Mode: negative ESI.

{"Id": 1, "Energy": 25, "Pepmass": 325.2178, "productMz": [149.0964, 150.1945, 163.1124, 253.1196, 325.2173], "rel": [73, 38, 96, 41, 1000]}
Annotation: Ion formula probably C22H29O2-. Confidence 0.87. RT 12.8 min.
Annotated peaks: 325.2173 C22H29O2- (precursor); 163.1124 C11H15O-; 149.0964 C10H13O-

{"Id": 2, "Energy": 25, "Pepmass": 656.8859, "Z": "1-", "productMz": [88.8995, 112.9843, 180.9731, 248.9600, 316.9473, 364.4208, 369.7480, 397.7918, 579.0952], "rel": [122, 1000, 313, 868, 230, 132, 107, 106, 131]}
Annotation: Likely inorganic or metal-containing ion. Confidence 0.80. RT 12.7 min.

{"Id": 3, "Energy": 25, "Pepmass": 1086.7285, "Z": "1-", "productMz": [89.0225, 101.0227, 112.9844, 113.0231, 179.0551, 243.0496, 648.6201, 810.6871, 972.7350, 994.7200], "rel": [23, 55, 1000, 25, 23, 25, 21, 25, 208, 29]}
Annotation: The ion is C56H105NNaO17-. This ion alone may not settle the call. RT 12.6 min.

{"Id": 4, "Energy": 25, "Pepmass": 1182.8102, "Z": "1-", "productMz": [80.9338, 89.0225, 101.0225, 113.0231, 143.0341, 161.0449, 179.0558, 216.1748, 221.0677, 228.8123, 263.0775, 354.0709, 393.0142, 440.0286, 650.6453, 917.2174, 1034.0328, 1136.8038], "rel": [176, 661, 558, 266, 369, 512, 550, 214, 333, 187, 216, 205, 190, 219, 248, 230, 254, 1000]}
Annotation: The ion is C61H116NO20-. RT 12.7 min.

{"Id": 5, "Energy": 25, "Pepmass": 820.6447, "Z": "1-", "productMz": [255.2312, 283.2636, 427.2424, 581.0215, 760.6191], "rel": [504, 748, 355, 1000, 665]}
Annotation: Ion formula probably C45H91NO9P-. RT 12.6 min.

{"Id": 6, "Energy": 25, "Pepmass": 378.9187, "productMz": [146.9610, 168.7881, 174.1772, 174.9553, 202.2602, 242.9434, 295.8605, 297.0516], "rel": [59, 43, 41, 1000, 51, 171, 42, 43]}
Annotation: Likely inorganic or metal-containing ion. Confidence 0.80. RT 12.8 min.

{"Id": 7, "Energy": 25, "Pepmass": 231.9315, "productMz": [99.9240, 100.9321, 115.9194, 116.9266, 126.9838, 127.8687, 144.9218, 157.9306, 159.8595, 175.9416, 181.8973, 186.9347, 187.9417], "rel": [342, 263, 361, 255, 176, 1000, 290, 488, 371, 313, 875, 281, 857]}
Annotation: Likely inorganic or metal-containing ion. Confidence 0.80. RT 12.9 min.

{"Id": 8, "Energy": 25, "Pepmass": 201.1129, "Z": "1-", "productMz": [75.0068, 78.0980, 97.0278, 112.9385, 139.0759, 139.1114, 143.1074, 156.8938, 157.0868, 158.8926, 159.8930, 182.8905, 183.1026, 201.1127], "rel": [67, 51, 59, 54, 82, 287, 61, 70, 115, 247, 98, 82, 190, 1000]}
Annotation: Ion formula probably C10H17O4-. This spectrum alone may not be enough to confirm it. RT 12.6 min.

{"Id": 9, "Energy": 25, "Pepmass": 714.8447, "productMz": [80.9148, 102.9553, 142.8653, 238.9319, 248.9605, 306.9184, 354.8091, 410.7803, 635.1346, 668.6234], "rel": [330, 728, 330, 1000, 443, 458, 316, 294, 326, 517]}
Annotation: Probably not a sample metabolite as such: salt cluster ion, C10H10O20ClNa10-. Confidence 0.69. RT 12.6 min.

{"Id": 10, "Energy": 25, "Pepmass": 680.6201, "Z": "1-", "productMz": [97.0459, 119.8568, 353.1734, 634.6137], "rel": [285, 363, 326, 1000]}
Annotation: Ion formula probably C42H82NO5-. Likely class: Sphingolipids. Confidence 0.89. RT 12.8 min.
Annotated peaks: 634.6137 C41H80NO3- (CH2O2 lost)

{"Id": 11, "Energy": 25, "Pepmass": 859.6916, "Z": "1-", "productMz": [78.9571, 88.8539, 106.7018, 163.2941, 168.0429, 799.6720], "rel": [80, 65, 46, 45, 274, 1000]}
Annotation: The ion is C48H96N2O8P-. RT 12.7 min.

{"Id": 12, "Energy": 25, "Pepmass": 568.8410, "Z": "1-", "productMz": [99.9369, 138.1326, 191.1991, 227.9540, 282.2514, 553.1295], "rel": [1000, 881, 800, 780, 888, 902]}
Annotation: Likely inorganic or metal-containing ion. A better scan would help confirm this. Confidence 0.78. RT 12.8 min.

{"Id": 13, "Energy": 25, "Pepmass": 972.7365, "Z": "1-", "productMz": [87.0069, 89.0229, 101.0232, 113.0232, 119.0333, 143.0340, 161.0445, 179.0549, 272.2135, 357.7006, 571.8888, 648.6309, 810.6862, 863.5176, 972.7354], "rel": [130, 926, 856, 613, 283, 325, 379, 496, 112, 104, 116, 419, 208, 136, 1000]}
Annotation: The ion is C54H102NO13-. This ion alone may not settle the call. RT 12.7 min.

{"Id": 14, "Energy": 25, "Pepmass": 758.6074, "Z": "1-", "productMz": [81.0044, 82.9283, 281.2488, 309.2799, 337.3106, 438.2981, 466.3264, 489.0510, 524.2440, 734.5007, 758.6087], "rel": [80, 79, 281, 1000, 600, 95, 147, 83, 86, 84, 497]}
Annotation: Probably PE O-38:1, C43H86NO7P, as [M-H]-. Confidence 0.77. RT 12.8 min.
Annotated peaks: 758.6087 C43H85NO7P- (precursor); 438.2981 C21H45NO6P-; 337.3106 C22H41O2-; 309.2799 C20H37O2-; 281.2488 C18H33O2-

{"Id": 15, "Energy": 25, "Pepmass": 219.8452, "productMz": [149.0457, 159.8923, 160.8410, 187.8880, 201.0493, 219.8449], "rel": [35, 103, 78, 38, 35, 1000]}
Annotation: Likely inorganic or metal-containing ion. Confidence 0.65. RT 12.8 min.

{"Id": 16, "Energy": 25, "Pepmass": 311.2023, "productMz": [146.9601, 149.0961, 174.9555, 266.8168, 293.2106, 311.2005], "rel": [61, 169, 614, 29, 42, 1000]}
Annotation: Ion formula probably C21H27O2-. RT 12.7 min.

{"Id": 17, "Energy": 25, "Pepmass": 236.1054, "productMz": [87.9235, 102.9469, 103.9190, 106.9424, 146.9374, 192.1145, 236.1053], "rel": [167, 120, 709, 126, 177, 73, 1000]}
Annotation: Likely inorganic or metal-containing ion. Confidence 0.80. The spectrum may be mixed. RT 12.8 min.

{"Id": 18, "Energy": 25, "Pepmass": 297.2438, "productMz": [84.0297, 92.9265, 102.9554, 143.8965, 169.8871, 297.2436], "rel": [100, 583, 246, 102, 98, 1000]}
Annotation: Ion formula probably C18H33O3-. The spectrum may be mixed. RT 12.8 min.

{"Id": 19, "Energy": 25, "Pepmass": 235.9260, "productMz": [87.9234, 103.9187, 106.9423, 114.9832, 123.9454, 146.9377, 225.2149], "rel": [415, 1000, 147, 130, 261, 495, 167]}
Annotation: Likely inorganic or metal-containing ion. Confidence 0.80. RT 12.8 min.

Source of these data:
Source: Homo sapiens
Mass spectrometer: Thermo Q Exactive Orbitrap
Run details: a blank or control run
Material: renal cancer cells
Strain: RCC4
Method: negative ion mode
Genotype: control shRNA (shNC)
Medium: DMEM with 10% fetal bovine serum
Extract: methanol-chloroform lipid extraction
Study: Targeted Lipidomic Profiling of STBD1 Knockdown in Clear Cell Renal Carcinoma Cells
